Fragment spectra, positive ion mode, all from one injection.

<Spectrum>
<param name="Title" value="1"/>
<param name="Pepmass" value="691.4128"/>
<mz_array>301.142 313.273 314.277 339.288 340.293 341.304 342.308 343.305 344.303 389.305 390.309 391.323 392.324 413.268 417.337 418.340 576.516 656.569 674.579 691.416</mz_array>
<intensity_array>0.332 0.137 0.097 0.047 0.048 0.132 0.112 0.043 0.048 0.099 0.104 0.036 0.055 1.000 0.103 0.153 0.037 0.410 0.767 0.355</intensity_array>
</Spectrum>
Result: C40H60NaO8+; most likely C40H60O8 as [M+Na]+. No structure assigned. RT 8.3 min.
Peak assignments: 313.273 C19H37O3+; 341.304 C21H41O3+; 417.337 C27H45O3+; 691.416 C40H60NaO8+ precursor
Candidates for C40H60O8 [M+Na]+, with the chance of each: CCC(C)C(=O)c1c(O)c(CC=C(C)C)c(O)c(C(CCCCC(C)C)c2c(O)c(CC=C(C)C)c(O)c(C(O)C(C)CC)c2O)c1O (in silico) 0.18; other 0.82

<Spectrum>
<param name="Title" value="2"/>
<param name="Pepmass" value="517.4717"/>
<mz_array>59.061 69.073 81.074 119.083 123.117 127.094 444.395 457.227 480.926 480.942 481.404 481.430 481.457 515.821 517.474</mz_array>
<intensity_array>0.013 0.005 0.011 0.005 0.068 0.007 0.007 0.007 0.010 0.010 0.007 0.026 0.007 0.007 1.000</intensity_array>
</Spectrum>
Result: By mass alone: 123.117 C9H15+, 59.061 C2H7N2+. Tentative formulas, best first: C33H61N2O2+ (score 0.16, explains 41%). RT 8.7 min.

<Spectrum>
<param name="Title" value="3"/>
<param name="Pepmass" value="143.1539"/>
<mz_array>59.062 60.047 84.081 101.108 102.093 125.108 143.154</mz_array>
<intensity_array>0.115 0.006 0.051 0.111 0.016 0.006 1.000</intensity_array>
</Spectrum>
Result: Ion formula probably C8H19N2+. The call may need more than this one scan. RT 8.5 min.

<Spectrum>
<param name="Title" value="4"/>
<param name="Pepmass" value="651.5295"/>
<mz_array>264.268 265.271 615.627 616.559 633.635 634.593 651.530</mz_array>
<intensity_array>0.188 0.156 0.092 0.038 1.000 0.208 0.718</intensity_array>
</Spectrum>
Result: Ion formula probably C41H72NaO4+. Another ion of the same compound would help confirm this. Much of the strong signal is not assigned to this ion. RT 8.4 min.

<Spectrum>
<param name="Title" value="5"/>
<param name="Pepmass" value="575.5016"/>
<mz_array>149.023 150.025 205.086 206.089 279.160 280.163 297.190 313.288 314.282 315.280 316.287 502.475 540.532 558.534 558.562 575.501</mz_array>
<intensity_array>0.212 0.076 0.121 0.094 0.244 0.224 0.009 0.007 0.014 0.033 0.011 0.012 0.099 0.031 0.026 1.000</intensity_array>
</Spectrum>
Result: The ion is C35H68NaO4+. Another ion of the same compound would help confirm this. RT 8.3 min.

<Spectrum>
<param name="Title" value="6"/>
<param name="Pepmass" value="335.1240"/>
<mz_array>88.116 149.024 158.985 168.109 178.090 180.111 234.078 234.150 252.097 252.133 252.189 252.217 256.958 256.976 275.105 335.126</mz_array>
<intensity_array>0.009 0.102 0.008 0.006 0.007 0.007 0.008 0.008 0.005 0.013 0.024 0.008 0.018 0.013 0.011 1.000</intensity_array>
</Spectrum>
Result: [M+Na]+ of C19H20O4; probably Benzyl butyl phthalate, CCCCOC(=O)c1ccccc1C(=O)OCc1ccccc1 or a near isomer. Another ion of the same compound would help confirm this. RT 8.8 min.
Peak assignments: 149.024 C8H5O3+; 275.105 C17H16NaO2+ loss of C2H4O2; 335.126 C19H20NaO4+ precursor

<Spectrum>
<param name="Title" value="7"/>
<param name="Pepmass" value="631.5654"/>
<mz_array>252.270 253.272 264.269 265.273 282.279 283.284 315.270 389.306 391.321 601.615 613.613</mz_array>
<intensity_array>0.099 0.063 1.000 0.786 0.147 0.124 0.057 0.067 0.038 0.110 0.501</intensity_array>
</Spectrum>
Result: The ion is C41H75O4+. Another ion of the same compound would help confirm this. RT 8.4 min.

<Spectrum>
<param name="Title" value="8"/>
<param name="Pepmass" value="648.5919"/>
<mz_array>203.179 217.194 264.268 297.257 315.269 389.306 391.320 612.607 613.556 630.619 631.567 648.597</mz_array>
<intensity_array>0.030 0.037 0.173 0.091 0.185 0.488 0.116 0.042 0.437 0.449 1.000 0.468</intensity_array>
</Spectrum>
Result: Ion formula probably C41H78NO4+. RT 8.4 min.
Peak assignments: 264.268 C18H34N+; 297.257 C22H33+; 315.269 C22H35O+; 391.320 C25H43O3+; 613.556 C41H73O3+ loss of H2O + NH3; 631.567 C41H75O4+ loss of NH3; 648.597 C41H78NO4+ precursor

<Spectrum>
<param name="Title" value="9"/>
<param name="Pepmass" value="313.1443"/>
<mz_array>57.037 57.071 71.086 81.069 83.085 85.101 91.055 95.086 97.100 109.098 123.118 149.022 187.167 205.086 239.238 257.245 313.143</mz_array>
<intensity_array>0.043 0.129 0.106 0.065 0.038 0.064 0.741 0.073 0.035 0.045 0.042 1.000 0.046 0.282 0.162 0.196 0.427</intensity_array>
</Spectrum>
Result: The ion is C19H21O4+. A better scan would help confirm this. RT 8.3 min.

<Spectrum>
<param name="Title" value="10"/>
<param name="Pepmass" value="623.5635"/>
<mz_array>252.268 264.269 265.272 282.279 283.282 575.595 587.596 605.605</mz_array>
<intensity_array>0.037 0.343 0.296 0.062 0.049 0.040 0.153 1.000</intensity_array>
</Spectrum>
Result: Ion formula probably C39H75O5+. Much of the strong signal is not assigned to this ion. RT 8.4 min.

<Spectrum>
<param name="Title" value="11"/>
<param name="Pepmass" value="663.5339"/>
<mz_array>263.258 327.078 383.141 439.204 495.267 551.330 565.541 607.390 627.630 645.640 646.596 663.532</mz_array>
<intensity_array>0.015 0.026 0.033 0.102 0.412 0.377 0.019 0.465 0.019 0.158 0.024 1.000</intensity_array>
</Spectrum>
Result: The ion is C39H76KO5+. Another ion of the same compound would help confirm this. RT 8.8 min.

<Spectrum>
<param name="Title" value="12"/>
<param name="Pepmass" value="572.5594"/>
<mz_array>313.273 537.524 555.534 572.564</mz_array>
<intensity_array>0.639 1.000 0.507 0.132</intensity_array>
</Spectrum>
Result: Ion formula probably C35H74NO4+. RT 8.4 min.
Peak assignments: 313.273 C19H37O3+; 537.524 C35H69O3+ loss of H2O + NH3; 555.534 C35H71O4+ loss of NH3; 572.564 C35H74NO4+ precursor

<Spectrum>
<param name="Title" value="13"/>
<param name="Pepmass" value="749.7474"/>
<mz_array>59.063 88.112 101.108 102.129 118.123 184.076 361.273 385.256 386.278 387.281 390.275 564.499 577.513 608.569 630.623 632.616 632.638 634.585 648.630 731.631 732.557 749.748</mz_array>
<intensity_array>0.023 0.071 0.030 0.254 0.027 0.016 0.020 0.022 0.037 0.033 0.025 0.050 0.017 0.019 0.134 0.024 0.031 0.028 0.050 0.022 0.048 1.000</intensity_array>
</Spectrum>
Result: By mass alone: 118.123 C6H16NO+, 102.129 C6H16N+, 101.108 C5H13N2+, 88.112 C5H14N+. RT 8.5 min.

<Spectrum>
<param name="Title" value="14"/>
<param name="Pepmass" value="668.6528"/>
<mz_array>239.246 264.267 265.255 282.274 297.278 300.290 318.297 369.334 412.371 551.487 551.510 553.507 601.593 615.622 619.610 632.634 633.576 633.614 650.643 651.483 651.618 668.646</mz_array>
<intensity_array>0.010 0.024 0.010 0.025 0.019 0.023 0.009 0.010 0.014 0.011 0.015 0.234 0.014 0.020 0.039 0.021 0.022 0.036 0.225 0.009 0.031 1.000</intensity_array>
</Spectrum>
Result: Precursor loses H2O to 650.643, H2O + NH3 to 633.614. Tentative formulas, best first: C42H86NO4+ (score 0.89, explains 59%). If right, neutral C42H85NO4, [M+H]+. If C42H86NO4+: fragment formulas: 650.643 C42H84NO3+, 633.614 C42H81O3+, 632.634 C42H82NO2+, 601.593 C41H77O2+, 300.290 C18H38NO2+, 297.278 C19H37O2+, 264.267 C18H34N+. RT 8.7 min.

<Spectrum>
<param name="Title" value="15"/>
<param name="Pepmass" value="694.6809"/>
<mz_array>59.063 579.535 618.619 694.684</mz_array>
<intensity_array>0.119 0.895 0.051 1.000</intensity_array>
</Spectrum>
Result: Reads as inorganic or metal-containing ion. RT 8.6 min.

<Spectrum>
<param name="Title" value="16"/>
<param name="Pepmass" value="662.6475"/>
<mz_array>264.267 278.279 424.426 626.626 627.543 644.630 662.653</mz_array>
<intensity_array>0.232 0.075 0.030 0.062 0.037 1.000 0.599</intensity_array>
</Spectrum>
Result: Tentative formulas, best first: C43H84NO3+ (score 0.72, explains 59%). If right, neutral C43H83NO3, [M+H]+. If C43H84NO3+: assigned ions: 644.630 C43H82NO2+, 626.626 C43H80NO+, 264.267 C18H34N+. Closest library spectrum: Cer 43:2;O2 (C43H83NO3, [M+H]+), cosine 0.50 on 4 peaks; too weak to name it. RT 8.7 min.

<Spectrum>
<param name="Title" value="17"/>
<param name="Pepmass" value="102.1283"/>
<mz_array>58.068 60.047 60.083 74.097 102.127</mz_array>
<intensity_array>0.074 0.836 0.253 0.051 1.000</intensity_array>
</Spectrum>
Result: Ion formula probably C6H16N+. RT 8.8 min.

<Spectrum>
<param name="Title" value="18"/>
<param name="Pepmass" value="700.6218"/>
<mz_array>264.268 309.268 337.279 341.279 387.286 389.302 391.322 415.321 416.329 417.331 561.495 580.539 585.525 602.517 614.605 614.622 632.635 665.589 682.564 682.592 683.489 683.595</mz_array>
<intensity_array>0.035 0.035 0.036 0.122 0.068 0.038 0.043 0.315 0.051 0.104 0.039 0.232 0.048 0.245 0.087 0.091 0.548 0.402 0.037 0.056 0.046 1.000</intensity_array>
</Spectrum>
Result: Precursor loses NH3 to 683.595. Tentative formulas, best first: C45H82NO4+ (score 0.73, explains 76%); C43H83NNaO4+ (score 0.11, explains 76%). If right, neutral C45H78O4, [M+NH4]+. If C45H82NO4+: main product ions: 683.595 C45H79O4+, 665.589 C45H77O3+, 614.622 C42H80NO+, 602.517 C38H68NO4+, 585.525 C39H69O3+, 415.321 C27H43O3+, 391.322 C25H43O3+. RT 8.5 min.

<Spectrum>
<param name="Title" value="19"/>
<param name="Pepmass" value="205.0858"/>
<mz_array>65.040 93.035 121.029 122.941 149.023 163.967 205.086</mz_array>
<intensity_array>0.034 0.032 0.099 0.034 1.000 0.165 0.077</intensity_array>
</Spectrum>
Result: [M+H-H2O]+ of C12H14O4; probably Monobutyl phthalate, CCCCOC(=O)c1ccccc1C(=O)O or a near isomer. RT 8.5 min.
Peak assignments: 121.029 C7H5O2+ loss of C5H8O; 149.023 C8H5O3+ loss of C4H8; 205.086 C12H13O3+ precursor
Candidates for C12H14O4 [M+H-H2O]+, with the chance of each: Monobutyl phthalate, CCCCOC(=O)c1ccccc1C(=O)O 0.39; other 0.61

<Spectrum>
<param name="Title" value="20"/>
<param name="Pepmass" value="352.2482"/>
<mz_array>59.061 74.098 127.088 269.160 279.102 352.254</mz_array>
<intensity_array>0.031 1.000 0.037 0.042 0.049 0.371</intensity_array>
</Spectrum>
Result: The ion is C20H34NO4+. A better scan would help confirm this. RT 8.3 min.

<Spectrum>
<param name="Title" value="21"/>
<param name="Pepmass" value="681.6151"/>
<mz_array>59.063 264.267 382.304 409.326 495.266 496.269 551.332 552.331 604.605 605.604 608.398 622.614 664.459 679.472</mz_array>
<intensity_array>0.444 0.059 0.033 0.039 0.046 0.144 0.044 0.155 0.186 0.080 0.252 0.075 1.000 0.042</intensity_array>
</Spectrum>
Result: The ion is C41H81N2O5+. Another ion of the same compound would help confirm this. RT 8.4 min.

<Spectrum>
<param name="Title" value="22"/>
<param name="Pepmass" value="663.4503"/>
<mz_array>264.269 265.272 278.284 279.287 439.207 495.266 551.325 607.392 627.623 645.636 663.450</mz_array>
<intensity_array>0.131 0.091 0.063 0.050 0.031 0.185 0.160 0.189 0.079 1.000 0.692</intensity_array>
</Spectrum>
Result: Ion formula probably C42H64O4P+. A better scan would help confirm this. RT 8.6 min.

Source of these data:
Source: Mus musculus
Treatment: adipocyte conditioned medium, palmitate + oleate
Genotype: wild type
Material: macrophages
Method: QTOF positive mode
Data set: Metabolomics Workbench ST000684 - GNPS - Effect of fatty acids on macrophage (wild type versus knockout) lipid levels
